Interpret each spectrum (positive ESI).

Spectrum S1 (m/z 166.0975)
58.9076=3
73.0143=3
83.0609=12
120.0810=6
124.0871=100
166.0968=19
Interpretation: Precursor loses C2H2O to 124.0871. C8H12N3O+; most likely C8H11N3O as [M+H]+. No structure assigned. RT = 136 s Energy setting: 57.

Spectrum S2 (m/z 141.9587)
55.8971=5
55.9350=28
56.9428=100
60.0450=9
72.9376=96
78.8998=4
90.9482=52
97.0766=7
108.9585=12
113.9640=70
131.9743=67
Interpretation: Reads as inorganic or metal-containing ion. RT = 133 s Energy setting: 57.

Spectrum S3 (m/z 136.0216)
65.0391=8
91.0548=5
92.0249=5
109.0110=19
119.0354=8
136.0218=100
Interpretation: Precursor loses HCN to 109.0110. Ion formula probably C7H6NS+. The spectrum may be mixed. RT = 132 s Energy setting: 57.

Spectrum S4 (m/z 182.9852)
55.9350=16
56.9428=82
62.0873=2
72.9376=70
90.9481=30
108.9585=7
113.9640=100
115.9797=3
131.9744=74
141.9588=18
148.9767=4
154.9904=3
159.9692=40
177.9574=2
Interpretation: Reads as inorganic or metal-containing ion. RT = 131 s Energy setting: 57.

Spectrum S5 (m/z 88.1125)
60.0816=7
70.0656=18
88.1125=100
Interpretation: Precursor loses C2H4 to 60.0816. C5H14N+; most likely C5H13N as [M+H]+. No structure assigned. RT = 127 s Energy setting: 57.

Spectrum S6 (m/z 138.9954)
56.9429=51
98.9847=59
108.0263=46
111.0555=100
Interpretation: Reads as inorganic or metal-containing ion. A better scan would help confirm this. RT = 128 s Energy setting: 57.

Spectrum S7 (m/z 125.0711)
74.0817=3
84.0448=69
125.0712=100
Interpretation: Ion formula C6H9N2O+; adduct and structure open. A better scan would help confirm this. RT = 137 s Energy setting: 57.

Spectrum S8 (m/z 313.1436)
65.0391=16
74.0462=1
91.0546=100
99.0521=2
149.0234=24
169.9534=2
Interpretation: Likely Benzyl butyl phthalate, CCCCOC(=O)c1ccccc1C(=O)OCc1ccccc1 or a close isomer (C19H20O4, [M+H]+). Class: Benzene and substituted derivatives. RT = 134 s Energy setting: 57.
Possible structures for C19H20O4 [M+H]+ (probability): 85% Benzyl butyl phthalate, CCCCOC(=O)c1ccccc1C(=O)OCc1ccccc1 | 15% something else

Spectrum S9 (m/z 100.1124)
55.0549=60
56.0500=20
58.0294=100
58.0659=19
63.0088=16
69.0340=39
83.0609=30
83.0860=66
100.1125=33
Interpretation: Precursor loses NH3 to 83.0860, C2H7N to 55.0549. Low-mass fragments fit 83.0860 C6H11+, 56.0500 C3H6N+, 55.0549 C4H7+. The spectrum may be mixed. RT = 135 s Energy setting: 57.

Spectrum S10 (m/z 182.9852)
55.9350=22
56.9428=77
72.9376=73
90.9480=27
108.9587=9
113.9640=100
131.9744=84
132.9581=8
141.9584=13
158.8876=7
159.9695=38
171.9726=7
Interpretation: Reads as inorganic or metal-containing ion. RT = 136 s Energy setting: 57.

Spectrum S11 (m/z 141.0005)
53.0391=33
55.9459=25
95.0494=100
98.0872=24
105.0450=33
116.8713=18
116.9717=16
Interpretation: Ion formula C6H5O2S+; adduct and structure open. A better scan would help confirm this. Much of the strong signal is not assigned to this ion. RT = 131 s Energy setting: 57.

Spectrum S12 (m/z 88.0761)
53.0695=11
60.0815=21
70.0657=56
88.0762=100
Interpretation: Precursor loses H2O to 70.0657, CO to 60.0815. C4H10NO+; most likely C4H9NO as [M+H]+. No structure assigned. The spectrum may be mixed. RT = 128 s Energy setting: 57.
Possible structures for C4H9NO [M+H]+ (probability): 34% 2-(1-Aziridinyl)ethanol, OCCN1CC1 | 5% 1-(methylamino)prop-2-en-1-ol, C=CC(O)NC | 4% 1-(aziridin-1-yl)ethanol, CC(O)N1CC1 | 57% something else

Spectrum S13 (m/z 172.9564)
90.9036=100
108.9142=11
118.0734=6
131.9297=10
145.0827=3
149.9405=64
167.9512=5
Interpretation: Reads as inorganic or metal-containing ion. RT = 138 s Energy setting: 57.

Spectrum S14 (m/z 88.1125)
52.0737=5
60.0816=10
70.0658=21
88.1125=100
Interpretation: Precursor loses C2H4 to 60.0816. Ion formula C5H14N+; adduct and structure open. A better scan would help confirm this. RT = 136 s Energy setting: 57.

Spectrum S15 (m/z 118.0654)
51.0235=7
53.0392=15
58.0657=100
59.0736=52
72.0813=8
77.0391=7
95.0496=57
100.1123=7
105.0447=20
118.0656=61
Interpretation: Ion formula C8H8N+; adduct and structure open. The spectrum may be mixed. RT = 134 s Energy setting: 57.

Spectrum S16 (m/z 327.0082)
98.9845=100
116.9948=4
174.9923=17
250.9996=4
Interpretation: Ion formula probably C9H19Cl3O4P+. RT = 132 s Energy setting: 57.
Possible structures for C9H18Cl3O4P [M+H]+ (probability): 39% Tris(2-chloropropyl) phosphate, CC(Cl)COP(=O)(OCC(C)Cl)OCC(C)Cl | 17% Tris(1-chloro-2-propyl)phosphate, CC(CCl)OP(=O)(OC(C)CCl)OC(C)CCl | 6% bis(1-chloropropan-2-yl) 2-chloropropyl phosphate, CC(Cl)COP(=O)(OC(C)CCl)OC(C)CCl | 4% 1-chloropropan-2-yl bis(2-chloropropyl) phosphate, CC(Cl)COP(=O)(OCC(C)Cl)OC(C)CCl | 4% Tris(3-chloropropyl) phosphate, O=P(OCCCCl)(OCCCCl)OCCCCl | 30% something else

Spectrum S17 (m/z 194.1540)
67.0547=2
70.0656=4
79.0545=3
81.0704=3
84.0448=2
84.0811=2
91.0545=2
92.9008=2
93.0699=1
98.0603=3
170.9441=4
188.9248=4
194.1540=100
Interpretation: C12H20NO+; most likely C12H19NO as [M+H]+. No structure assigned. RT = 131 s Energy setting: 57.
Possible structures for C12H19NO [M+H]+ (probability): 13% 1-azatricyclo[7.3.1.05,13]tridecan-2-one, O=C1CCC2CCCC3CCCN1C32 | 87% something else

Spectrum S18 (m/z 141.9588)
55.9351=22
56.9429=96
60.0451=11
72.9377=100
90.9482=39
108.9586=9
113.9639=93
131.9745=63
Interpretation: Reads as inorganic or metal-containing ion. RT = 138 s Energy setting: 57.

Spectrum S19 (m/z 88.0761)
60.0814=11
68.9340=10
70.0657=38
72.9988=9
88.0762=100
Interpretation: Precursor loses H2O to 70.0657. C4H10NO+; most likely C4H9NO as [M+H]+. No structure assigned. The spectrum may be mixed. RT = 138 s Energy setting: 57.
Possible structures for C4H9NO [M+H]+ (probability): 34% 2-(1-Aziridinyl)ethanol, OCCN1CC1 | 6% 2-aminobut-3-en-2-ol, C=CC(C)(N)O | 4% 1-(aziridin-1-yl)ethanol, CC(O)N1CC1 | 56% something else

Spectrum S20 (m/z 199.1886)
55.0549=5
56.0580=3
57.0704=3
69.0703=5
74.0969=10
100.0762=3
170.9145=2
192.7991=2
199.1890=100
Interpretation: [M+H]+ of C12H23NO; best candidate, uncertain: Azacyclotridecan-2-one, O=C1CCCCCCCCCCCN1. The selected precursor is its M+1 isotope peak. RT = 130 s Energy setting: 57.

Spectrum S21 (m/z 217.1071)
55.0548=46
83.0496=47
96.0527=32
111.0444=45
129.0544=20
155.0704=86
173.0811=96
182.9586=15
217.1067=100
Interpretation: Precursor loses C6H10O5 to 55.0548. C10H17O5+; most likely C10H16O5 as [M+H]+. No structure assigned. RT = 130 s Energy setting: 57.
Possible structures (probability): 30% Lactone G (AA-DEG), O=C1CCCCC(=O)OCCOCCO1 as [M+H]+ | 17% bis(2-hydroxyethyl) hexanedioate, O=C(CCCCC(=O)OCCO)OCCO as [M+H-H2O]+ | 53% something else

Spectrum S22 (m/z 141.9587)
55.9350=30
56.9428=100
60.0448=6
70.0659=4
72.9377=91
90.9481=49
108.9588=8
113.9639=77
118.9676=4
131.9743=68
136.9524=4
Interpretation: Reads as inorganic or metal-containing ion. RT = 128 s Energy setting: 57.

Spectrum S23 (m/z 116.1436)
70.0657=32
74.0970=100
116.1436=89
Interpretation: Precursor loses C3H6 to 74.0970. Ion formula probably C7H18N+. A better scan would help confirm this. RT = 131 s Energy setting: 57.
Possible structures for C7H17N [M+H]+ (probability): 23% CCCN(CC)CC | 4% Heptylamine, CCCCCCCN | 3% N-methyl-N-propan-2-ylpropan-2-amine, CC(C)N(C)C(C)C | 70% something else

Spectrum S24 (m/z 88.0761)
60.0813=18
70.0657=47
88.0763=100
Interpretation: Precursor loses H2O to 70.0657, CO to 60.0813. C4H10NO+; most likely C4H9NO as [M+H]+. No structure assigned. The spectrum may be mixed. RT = 133 s Energy setting: 57.

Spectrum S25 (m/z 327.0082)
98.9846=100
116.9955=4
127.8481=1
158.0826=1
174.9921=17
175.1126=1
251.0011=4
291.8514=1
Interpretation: Ion formula probably C9H19Cl3O4P+. Class: Organic phosphoric acids and derivatives. RT = 137 s Energy setting: 57.
Possible structures for C9H18Cl3O4P [M+H]+ (probability): 30% Tris(1-chloro-2-propyl)phosphate, CC(CCl)OP(=O)(OC(C)CCl)OC(C)CCl | 4% Tris(2-chloropropyl) phosphate, CC(Cl)COP(=O)(OCC(C)Cl)OCC(C)Cl | 66% something else

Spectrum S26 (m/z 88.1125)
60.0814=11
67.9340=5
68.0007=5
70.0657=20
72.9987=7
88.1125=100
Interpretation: Precursor loses C2H4 to 60.0814. C5H14N+; most likely C5H13N as [M+H]+. No structure assigned. RT = 132 s Energy setting: 57.

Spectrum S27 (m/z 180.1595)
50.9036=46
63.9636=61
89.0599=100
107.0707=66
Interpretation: Ion formula probably C8H22NO3+. RT = 127 s Energy setting: 57.

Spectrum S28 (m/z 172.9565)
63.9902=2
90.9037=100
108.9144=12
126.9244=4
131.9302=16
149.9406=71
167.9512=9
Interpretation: Reads as inorganic or metal-containing ion. RT = 134 s Energy setting: 57.

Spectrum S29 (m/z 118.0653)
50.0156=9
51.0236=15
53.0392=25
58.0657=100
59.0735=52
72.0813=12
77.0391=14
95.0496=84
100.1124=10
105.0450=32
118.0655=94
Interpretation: Ion formula C8H8N+; adduct and structure open. RT = 130 s Energy setting: 57.

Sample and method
Instrument: Thermo Q Exactive HF hybrid Orbitrap
Run type: blank
Project: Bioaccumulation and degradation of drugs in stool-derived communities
